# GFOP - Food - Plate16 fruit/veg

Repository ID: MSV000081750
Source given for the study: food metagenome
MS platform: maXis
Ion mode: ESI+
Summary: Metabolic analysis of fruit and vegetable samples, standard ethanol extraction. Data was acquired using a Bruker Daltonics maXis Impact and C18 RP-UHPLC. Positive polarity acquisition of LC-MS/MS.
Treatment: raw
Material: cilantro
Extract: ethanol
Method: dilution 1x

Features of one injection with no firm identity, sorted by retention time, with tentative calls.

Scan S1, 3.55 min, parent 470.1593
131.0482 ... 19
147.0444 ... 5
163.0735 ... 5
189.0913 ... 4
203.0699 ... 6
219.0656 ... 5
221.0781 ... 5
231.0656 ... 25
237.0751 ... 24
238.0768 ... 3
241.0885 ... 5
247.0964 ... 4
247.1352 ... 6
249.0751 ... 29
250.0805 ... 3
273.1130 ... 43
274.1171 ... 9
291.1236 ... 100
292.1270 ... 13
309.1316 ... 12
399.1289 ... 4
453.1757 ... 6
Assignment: Likely formula C20H27N3O8S ([M+H]+, ion C20H28N3O8S+). Class: Carboxylic acids and derivatives. A better scan would help confirm this. Estimated probability 0.89.
Peak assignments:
- 309.1316 = C16H21O6+
- 249.0751 = C13H13O5+
- 247.1352 = C12H23O3S+
- 241.0885 = C12H17O3S+
- 237.0751 = C12H13O5+
- 231.0656 = C13H11O4+
- 219.0656 = C12H11O4+
- 203.0699 = C12H11O3+
- 147.0444 = C9H7O2+
- 131.0482 = C9H7O+
Chance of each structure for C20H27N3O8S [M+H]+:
- COc1cc(C=CCSCC(NC(=O)CCC(N)C(=O)O)C(=O)NCC(=O)O)ccc1O 0.19
- COc1cc(C=CCNC(CCC(=O)NC(CS)C(=O)NCC(=O)O)C(=O)O)ccc1O (in silico) 0.04
- other 0.77

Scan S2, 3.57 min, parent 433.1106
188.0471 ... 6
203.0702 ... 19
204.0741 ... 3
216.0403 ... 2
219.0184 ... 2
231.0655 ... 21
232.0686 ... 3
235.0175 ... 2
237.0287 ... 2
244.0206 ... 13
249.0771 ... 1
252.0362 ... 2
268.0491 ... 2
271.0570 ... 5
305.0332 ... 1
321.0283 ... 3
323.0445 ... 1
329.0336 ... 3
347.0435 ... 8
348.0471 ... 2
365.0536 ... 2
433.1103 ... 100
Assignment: Ion formula probably C19H22NaO10+. Estimated probability 0.59.
Peak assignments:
- 433.1103 = precursor
- 271.0570 = C13H12NaO5+
- 244.0206 = C9H8O8+•
- 231.0655 = C13H11O4+
- 203.0702 = C12H11O3+
- 188.0471 = C11H8O3+•

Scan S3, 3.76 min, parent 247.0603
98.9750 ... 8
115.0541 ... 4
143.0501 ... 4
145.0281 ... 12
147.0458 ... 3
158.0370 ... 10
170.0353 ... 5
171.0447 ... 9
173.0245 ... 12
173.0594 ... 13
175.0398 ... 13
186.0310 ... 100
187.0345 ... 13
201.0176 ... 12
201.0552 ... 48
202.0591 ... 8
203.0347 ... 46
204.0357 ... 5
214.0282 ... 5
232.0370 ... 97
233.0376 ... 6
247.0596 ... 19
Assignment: Mass differences fit CH2O2 to 201.0552, C2H6O to 201.0176, C2H2O3 to 173.0594. No confident formula. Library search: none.

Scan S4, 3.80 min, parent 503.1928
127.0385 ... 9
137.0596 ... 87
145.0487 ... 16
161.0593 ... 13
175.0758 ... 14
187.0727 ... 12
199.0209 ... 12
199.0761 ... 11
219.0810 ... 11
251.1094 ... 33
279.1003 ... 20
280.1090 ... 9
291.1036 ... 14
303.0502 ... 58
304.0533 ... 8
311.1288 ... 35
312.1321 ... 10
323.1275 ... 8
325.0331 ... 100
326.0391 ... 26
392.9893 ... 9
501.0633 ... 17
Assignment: Ion formula probably C26H31O10+. A better scan would help confirm this.

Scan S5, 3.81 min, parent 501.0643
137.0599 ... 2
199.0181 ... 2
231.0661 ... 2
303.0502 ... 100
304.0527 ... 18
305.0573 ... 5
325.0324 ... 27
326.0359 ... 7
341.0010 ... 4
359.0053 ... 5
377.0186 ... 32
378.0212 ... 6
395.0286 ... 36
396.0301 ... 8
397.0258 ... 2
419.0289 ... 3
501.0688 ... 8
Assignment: [M+Na]+ of C21H18O13; a weak lead is Quercetin-3-O-glucuronide, O=C(O)C1OC(Oc2c(-c3ccc(O)c(O)c3)oc3cc(O)cc(O)c3c2=O)C(O)C(O)C1O or something close to it. Class: Flavonoids. Estimated probability 0.62.
Peak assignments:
- 303.0502 = C15H11O7+
Chance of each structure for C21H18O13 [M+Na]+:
- Quercetin-3-O-glucuronide, O=C(O)C1OC(Oc2c(-c3ccc(O)c(O)c3)oc3cc(O)cc(O)c3c2=O)C(O)C(O)C1O 0.30
- Hypolaetin 8-glucuronide, O=C(O)C1OC(Oc2c(O)cc(O)c3c(=O)cc(-c4ccc(O)c(O)c4)oc23)C(O)C(O)C1O 0.07
- O=C(O)C1OC(Oc2cc3oc(-c4ccc(O)c(O)c4)cc(=O)c3c(O)c2O)C(O)C(O)C1O 0.05
- other 0.58

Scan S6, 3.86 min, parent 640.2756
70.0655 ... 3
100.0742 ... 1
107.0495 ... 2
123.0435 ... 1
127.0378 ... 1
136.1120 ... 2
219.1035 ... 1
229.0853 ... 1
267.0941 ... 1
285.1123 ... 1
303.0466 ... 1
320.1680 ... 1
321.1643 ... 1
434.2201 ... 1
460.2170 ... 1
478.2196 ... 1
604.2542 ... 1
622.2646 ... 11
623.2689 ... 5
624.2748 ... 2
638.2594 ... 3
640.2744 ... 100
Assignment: Mass differences fit H2O to 622.2646, 2 H2O to 604.2542. Low-mass fragments fit 136.1120 C9H14N+, 107.0495 C7H7O+, 70.0655 C4H8N+. No confident formula. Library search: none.

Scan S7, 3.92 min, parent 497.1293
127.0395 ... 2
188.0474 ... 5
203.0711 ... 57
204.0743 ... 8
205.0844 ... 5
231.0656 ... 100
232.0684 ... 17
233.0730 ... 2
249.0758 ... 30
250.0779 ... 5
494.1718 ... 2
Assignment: Ion formula probably C22H25O13+. This ion alone may not settle the call. Estimated probability 0.87.
Peak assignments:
- 249.0758 = C13H13O5+
- 231.0656 = C13H11O4+

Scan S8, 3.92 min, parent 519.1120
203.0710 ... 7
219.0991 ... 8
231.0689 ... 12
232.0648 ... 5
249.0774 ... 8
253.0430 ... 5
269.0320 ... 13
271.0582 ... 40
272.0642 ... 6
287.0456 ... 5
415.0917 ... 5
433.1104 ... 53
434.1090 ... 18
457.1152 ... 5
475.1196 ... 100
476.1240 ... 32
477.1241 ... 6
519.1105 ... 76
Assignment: Ion formula probably C22H24NaO13+. Estimated probability 0.89.
Peak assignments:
- 519.1105 = precursor
- 475.1196 = C21H24NaO11+ (loss of CO2)
- 433.1104 = C19H22NaO10+ (loss of C3H2O3)
- 219.0991 = C11H16NaO3+

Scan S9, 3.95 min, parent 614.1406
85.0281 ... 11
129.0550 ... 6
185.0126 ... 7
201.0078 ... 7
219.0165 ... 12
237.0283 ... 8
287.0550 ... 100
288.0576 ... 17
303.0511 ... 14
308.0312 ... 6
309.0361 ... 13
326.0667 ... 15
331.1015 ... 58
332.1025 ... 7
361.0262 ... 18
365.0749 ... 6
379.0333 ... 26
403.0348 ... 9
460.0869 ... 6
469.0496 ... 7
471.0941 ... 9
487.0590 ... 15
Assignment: Low-mass fragments fit 129.0550 C6H9O3+, 85.0281 C4H5O2+. No confident formula. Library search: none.

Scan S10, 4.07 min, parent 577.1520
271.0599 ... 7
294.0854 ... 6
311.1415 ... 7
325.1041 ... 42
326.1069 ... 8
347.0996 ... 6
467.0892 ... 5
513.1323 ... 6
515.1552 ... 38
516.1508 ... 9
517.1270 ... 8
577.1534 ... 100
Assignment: Composition C25H30NaO14+; not identified further. This ion alone may not settle the call.

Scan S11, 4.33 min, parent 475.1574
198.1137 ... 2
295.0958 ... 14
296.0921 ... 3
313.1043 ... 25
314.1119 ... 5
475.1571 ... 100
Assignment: Likely formula C22H28O10 ([M+Na]+, ion C22H28NaO10+). Estimated probability 0.74.
Peak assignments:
- 475.1571 = precursor
- 314.1119 = C16H19NaO5+•
- 313.1043 = C16H18NaO5+

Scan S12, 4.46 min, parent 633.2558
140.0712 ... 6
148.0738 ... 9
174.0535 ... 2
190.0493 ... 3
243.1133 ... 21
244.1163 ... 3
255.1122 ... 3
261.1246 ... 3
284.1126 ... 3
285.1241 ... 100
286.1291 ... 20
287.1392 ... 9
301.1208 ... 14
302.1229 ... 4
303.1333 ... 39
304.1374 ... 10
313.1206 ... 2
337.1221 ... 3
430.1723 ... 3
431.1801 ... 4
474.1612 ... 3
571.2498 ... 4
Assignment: Likely formula C33H36N4O9 ([M+H]+, ion C33H37N4O9+). Class: Tetrapyrroles and derivatives. Estimated probability 0.76.
Peak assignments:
- 303.1333 = C16H19N2O4+
- 301.1208 = C21H17O2+
- 287.1392 = C16H19N2O3+
- 285.1241 = C19H15N3+•
- 243.1133 = C14H15N2O2+
- 140.0712 = C7H10NO2+

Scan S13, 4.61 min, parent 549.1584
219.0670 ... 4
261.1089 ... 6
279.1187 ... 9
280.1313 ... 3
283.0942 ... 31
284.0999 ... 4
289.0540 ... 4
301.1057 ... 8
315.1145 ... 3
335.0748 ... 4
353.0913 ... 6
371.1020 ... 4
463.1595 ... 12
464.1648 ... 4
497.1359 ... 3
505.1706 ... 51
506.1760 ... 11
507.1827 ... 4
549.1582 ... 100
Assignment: Likely formula C24H30O13 ([M+Na]+, ion C24H30NaO13+).

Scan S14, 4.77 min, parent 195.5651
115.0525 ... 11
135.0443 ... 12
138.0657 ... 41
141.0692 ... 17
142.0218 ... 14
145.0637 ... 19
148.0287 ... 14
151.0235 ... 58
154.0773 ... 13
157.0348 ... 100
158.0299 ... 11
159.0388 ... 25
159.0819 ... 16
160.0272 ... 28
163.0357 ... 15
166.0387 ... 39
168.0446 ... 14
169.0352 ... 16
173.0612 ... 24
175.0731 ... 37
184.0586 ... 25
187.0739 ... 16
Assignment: No confident formula. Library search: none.

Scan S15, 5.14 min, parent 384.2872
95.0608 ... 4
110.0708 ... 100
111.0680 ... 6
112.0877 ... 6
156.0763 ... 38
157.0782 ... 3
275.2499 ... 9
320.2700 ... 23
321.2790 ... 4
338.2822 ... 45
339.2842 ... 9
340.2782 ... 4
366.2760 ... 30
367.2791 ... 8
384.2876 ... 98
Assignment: Mass differences fit H2O to 366.2760, CH2O2 + H2O to 320.2700. Low-mass fragments fit 156.0763 C6H10N3O2+, 110.0708 C5H8N3+. No confident formula. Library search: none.

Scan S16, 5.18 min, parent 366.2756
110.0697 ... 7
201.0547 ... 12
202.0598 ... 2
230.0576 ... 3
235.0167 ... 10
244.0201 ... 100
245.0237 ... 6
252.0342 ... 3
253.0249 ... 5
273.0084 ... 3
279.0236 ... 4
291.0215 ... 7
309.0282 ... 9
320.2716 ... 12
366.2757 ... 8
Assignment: Composition C20H36N3O3+; not identified further. A better scan would help confirm this. Some main peaks are unassigned, so the spectrum may be mixed.

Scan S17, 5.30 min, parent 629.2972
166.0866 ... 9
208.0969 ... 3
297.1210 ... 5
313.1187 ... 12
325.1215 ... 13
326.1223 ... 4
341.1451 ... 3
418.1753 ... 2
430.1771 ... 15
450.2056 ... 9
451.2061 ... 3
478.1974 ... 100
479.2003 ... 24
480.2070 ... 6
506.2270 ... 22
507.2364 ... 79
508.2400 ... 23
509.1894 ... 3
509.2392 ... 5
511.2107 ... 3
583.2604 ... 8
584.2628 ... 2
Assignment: [M+H]+ of C35H40N4O7; best candidate, uncertain: C=CC1=C(C)C(CC2=NC(=C3c4[nH]c(Cc5[nH]c(C=O)c(C)c5CC)c(C)c4C(=O)C3C(=O)OC)C(CCC(=O)O)C2C)NC1=O. Class: Tetrapyrroles and derivatives. Estimated probability 0.65.
Peak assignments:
- 506.2270 = C28H32N3O6+
- 480.2070 = C33H26N3O+
- 450.2056 = C30H28NO3+
- 325.1215 = C23H17O2+
- 313.1187 = C17H17N2O4+
- 166.0866 = C9H12NO2+
Chance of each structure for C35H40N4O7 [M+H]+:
- C=CC1=C(C)C(CC2=NC(=C3c4[nH]c(Cc5[nH]c(C=O)c(C)c5CC)c(C)c4C(=O)C3C(=O)OC)C(CCC(=O)O)C2C)NC1=O 0.65
- other 0.35

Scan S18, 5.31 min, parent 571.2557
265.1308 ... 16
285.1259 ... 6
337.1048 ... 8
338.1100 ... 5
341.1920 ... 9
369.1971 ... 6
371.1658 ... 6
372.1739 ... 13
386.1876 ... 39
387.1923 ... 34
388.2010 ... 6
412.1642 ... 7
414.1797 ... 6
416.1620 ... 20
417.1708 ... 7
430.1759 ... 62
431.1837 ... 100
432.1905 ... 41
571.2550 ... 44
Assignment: Ion formula probably C32H35N4O6+. Class: Tetrapyrroles and derivatives. Estimated probability 0.62.
Peak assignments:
- 571.2550 = precursor
- 432.1905 = C25H26N3O4+
- 431.1837 = C27H27O5+
- 430.1759 = C25H24N3O4+
- 416.1620 = C29H22NO2+
- 414.1797 = C25H24N3O3+
- 412.1642 = C25H22N3O3+
- 388.2010 = C24H26N3O2+
- 387.1923 = C21H27N2O5+
- 386.1876 = C29H24N+
- 372.1739 = C28H22N+
- 285.1259 = C21H17O+
- 265.1308 = C14H19NO4+•

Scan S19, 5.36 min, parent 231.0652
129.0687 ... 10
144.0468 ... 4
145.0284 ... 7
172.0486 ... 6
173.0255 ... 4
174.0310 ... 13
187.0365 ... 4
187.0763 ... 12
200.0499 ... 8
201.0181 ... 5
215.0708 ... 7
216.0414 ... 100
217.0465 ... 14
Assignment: Ion formula probably C13H11O4+. This spectrum alone may not be enough to confirm it. Estimated probability 0.84.
Peak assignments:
- 216.0414 = C12H8O4+•
- 174.0310 = C10H6O3+•
- 145.0284 = C9H5O2+ (loss of C4H6O2)
- 129.0687 = C10H9+
Chance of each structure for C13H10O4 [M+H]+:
- 1-(4-methoxyfuro[2,3-f][1]benzofuran-8-yl)ethanone, COc1c2ccoc2c(C(C)=O)c2ccoc12 0.07
- Coriandrin, COc1c2ccoc2cc2cc(C)oc(=O)c12 0.06
- Visnagin, COc1c2ccoc2cc2oc(C)cc(=O)c12 0.03
- other 0.84

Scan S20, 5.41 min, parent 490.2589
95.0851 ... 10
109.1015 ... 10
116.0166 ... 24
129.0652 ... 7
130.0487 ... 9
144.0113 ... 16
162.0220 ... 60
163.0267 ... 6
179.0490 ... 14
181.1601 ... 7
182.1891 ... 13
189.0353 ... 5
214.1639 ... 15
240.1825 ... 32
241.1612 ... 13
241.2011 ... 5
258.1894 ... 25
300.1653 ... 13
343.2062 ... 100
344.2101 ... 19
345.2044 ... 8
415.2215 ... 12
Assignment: Low-mass fragments fit 129.0652 C5H9N2O2+, 109.1015 C8H13+, 95.0851 C7H11+. No confident formula. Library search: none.

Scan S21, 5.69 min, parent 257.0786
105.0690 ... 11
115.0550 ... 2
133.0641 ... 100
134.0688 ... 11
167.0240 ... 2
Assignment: [M+Na]+ of C13H14O4; best candidate, uncertain: 1'-Acetoxychavicol acetate, C=CC(OC(C)=O)c1ccc(OC(C)=O)cc1. Estimated probability 0.62.
Peak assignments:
- 133.0641 = C9H9O+
- 105.0690 = C8H9+
Chance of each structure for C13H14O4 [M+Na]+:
- 1'-Acetoxychavicol acetate, C=CC(OC(C)=O)c1ccc(OC(C)=O)cc1 0.62
- 4-hydroxy cinnamyl alcohol diacetate, CC(=O)OCC=Cc1ccc(OC(C)=O)cc1 0.05
- other 0.33

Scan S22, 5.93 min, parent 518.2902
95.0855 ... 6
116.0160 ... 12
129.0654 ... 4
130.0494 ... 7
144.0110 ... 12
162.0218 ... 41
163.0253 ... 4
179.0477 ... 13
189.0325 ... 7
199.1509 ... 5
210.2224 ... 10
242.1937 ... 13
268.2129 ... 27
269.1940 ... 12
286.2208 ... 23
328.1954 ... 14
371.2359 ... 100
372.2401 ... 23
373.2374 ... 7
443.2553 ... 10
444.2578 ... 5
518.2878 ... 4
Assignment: [M+H]+ of C24H43N3O7S; a weak lead is CCCCCCCCCCCCCC(=O)NC(CCC(=O)NC(CS)C(=O)NCC(=O)O)C(=O)O or something close to it. Class: Carboxylic acids and derivatives. Estimated probability 0.50.
Peak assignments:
- 518.2878 = precursor
- 443.2553 = C22H39N2O5S+ (loss of C2H5NO2)
- 371.2359 = C19H35N2O3S+
- 242.1937 = C14H28NS+
- 199.1509 = C12H23S+
- 179.0477 = C5H11N2O3S+
- 162.0218 = C5H8NO3S+
- 144.0110 = C5H6NO2S+
- 130.0494 = C5H8NO3+
- 116.0160 = C4H6NOS+
- 95.0855 = C7H11+
Chance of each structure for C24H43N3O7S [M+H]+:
- CCCCCCCCCCCCCC(=O)NC(CCC(=O)NC(CS)C(=O)NCC(=O)O)C(=O)O 0.10
- other 0.90
